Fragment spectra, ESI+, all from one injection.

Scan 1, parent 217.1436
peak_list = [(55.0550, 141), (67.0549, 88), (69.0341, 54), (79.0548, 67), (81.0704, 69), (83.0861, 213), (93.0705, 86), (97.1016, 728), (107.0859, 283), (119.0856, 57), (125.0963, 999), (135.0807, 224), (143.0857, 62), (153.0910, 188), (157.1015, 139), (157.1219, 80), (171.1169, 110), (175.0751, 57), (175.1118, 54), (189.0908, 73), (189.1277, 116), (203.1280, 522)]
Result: Peaks explained: 125.0963 C8H13O+, 97.1016 C7H13+. [M+H]+ of C11H20O4; best candidate, uncertain: Dimethyl azelate, COC(=O)CCCCCCCC(=O)OC. Likely class: Fatty Acyls. Observed at 543 s.
Candidates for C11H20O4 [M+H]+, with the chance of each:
Dimethyl azelate, COC(=O)CCCCCCCC(=O)OC 69%
10-Methoxy-10-oxodecanoic acid, COC(=O)CCCCCCCCC(=O)O 4%
none of these 27%

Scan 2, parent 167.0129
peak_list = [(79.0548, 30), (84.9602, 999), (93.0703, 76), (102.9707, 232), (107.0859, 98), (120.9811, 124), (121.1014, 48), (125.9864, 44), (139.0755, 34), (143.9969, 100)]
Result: Reads as inorganic or metal-containing ion. Observed at 544 s.

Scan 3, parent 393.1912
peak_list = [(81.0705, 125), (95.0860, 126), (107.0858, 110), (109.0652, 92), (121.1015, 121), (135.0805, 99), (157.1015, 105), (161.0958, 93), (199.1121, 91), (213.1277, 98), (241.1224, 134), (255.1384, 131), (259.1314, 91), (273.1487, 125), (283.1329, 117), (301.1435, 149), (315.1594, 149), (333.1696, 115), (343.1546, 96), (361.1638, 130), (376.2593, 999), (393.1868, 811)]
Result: Low-mass fragments fit 157.1015 C12H13+, 135.0805 C9H11O+, 121.1015 C9H13+, 109.0652 C7H9O+, 107.0858 C8H11+, 95.0860 C7H11+, 81.0705 C6H9+. Observed at 549 s.

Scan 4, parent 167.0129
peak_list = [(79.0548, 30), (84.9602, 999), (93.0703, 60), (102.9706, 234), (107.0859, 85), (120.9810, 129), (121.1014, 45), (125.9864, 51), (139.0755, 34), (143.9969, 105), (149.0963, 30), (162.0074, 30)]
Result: Reads as inorganic or metal-containing ion. Observed at 550 s.

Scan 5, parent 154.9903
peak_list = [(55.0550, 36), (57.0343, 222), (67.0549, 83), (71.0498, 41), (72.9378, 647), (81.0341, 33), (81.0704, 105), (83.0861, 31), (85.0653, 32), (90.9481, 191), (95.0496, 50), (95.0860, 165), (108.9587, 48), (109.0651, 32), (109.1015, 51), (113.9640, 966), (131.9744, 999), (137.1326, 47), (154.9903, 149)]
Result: Reads as inorganic or metal-containing ion. Observed at 553 s.

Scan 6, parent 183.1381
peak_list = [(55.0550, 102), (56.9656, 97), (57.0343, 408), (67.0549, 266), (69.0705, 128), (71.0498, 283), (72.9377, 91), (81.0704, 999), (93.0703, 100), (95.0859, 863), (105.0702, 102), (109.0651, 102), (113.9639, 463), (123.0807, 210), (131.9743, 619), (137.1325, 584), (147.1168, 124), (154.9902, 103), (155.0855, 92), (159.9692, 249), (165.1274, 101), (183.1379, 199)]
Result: Fragment formulas: 137.1325 C10H17+, 95.0859 C7H11+, 81.0704 C6H9+, 71.0498 C4H7O+, 67.0549 C5H7+, 57.0343 C3H5O+. Ion C11H19O2+, likely [M+H]+ of C11H18O2; structure open. Observed at 556 s.

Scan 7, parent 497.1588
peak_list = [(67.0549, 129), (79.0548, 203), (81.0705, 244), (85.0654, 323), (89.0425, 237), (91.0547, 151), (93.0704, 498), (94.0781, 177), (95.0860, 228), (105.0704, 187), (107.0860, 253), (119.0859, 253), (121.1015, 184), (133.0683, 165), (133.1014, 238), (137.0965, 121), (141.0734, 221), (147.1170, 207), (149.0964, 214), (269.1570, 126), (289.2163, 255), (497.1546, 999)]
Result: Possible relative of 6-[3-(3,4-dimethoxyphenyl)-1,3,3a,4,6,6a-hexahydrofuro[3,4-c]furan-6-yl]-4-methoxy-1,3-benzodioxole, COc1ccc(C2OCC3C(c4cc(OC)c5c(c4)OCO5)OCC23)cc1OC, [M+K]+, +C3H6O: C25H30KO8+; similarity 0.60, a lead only. Low-mass fragments fit 149.0964 C10H13O+, 133.1014 C10H13+, 119.0859 C9H11+, 107.0860 C8H11+, 95.0860 C7H11+, 93.0704 C7H9+, 85.0654 C5H9O+, 81.0705 C6H9+. Observed at 556 s.

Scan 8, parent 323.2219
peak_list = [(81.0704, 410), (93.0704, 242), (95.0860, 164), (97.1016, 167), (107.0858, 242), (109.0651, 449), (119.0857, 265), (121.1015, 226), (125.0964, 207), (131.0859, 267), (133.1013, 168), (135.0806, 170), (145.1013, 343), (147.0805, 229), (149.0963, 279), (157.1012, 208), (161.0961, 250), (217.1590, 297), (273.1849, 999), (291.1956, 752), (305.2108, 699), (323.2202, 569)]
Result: Mass differences fit CH4O to 291.1956. Low-mass fragments fit 161.0961 C11H13O+, 149.0963 C10H13O+, 145.1013 C11H13+, 131.0859 C10H11+, 119.0857 C9H11+, 109.0651 C7H9O+, 93.0704 C7H9+, 81.0704 C6H9+. Observed at 564 s.

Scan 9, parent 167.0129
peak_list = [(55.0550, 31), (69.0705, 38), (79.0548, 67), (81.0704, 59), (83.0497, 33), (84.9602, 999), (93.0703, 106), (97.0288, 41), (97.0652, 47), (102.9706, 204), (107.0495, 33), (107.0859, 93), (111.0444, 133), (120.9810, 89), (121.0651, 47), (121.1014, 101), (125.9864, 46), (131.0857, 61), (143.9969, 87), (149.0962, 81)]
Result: Reads as inorganic or metal-containing ion. This scan alone may not settle the call. Observed at 565 s.

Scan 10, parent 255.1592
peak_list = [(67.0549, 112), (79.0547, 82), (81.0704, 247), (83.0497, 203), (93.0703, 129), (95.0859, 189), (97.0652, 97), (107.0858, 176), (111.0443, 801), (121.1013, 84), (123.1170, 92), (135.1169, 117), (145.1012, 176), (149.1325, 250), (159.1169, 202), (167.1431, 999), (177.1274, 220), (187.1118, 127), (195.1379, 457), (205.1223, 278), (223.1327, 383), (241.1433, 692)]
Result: Ion C14H23O4+, likely [M+H]+ of C14H22O4; structure open. Observed at 566 s.

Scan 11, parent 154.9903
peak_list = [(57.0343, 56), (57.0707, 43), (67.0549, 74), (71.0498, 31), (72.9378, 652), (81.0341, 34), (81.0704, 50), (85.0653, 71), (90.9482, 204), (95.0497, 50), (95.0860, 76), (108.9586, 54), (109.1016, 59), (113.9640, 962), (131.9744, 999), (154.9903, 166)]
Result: Reads as inorganic or metal-containing ion. Observed at 570 s.

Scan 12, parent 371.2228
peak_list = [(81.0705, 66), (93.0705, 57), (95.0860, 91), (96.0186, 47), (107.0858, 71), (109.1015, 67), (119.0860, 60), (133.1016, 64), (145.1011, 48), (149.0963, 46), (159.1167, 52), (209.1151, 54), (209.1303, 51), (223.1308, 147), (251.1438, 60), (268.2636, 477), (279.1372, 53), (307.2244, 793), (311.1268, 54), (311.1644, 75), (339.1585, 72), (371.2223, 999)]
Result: Fragments: 311.1644 C20H23O3+, 133.1016 C10H13+, 109.1015 C8H13+, 107.0858 C8H11+, 95.0860 C7H11+, 81.0705 C6H9+. Best ion formula, uncertain: C23H31O4+. Observed at 571 s.

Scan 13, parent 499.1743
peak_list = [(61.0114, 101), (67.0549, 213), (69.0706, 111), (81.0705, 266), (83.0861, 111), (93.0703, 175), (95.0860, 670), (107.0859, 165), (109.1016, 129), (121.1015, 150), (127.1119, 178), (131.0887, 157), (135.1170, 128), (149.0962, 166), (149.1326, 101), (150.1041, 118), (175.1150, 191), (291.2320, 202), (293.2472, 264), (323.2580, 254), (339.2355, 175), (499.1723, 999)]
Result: Low-mass fragments fit 149.0962 C10H13O+, 127.1119 C8H15O+, 121.1015 C9H13+, 107.0859 C8H11+, 95.0860 C7H11+, 93.0703 C7H9+, 81.0705 C6H9+, 67.0549 C5H7+. Observed at 572 s.

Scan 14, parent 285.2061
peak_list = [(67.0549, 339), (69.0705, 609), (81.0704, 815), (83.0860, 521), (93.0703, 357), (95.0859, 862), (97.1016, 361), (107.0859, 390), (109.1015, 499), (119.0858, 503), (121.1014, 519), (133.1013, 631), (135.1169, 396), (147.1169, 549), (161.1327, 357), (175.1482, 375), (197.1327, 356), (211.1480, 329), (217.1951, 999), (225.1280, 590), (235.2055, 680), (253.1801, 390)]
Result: Ion formula C16H29O4+; adduct and structure open. Observed at 575 s.

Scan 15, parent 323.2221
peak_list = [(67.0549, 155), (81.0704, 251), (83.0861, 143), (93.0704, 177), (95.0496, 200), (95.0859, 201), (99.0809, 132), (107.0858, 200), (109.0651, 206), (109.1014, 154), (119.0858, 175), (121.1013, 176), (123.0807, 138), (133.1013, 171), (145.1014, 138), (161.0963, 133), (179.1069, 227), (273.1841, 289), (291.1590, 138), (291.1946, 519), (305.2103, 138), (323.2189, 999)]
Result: Low-mass fragments fit 121.1013 C9H13+, 119.0858 C9H11+, 109.0651 C7H9O+, 107.0858 C8H11+, 95.0859 C7H11+, 95.0496 C6H7O+, 93.0704 C7H9+, 81.0704 C6H9+. Observed at 578 s.

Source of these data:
Source given for the study: dissolved organic matter
Mass spectrometer: Q Exactive Plus
Study design: An interlaboratory study of dissolved organic matter (DOM) analysed by LC-MS/MS. Sample types appear to include a DOM extract (A), dilutions or mixtures with M (A5M, A15M, A45M), M alone, and a solid-phase extraction blank. Triplicate injections per sample.
Preparation in this study: Solid-phase extraction (PPL) of DOM; LC-MS/MS on Q Exactive Plus, positive mode, MS2 acquisition.
Material: dissolved organic matter, PPL extract
Study: NIOZ data for DOM interlaboratory study
